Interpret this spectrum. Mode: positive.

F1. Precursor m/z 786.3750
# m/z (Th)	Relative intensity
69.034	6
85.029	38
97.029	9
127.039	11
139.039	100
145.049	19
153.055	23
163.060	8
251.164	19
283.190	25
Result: Tentative composition C34H60NO19+. Confidence 0.60. CE 27.5.

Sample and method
Species named by the depositors: Ardisia japonica
Acquired on: Q Exactive
Study: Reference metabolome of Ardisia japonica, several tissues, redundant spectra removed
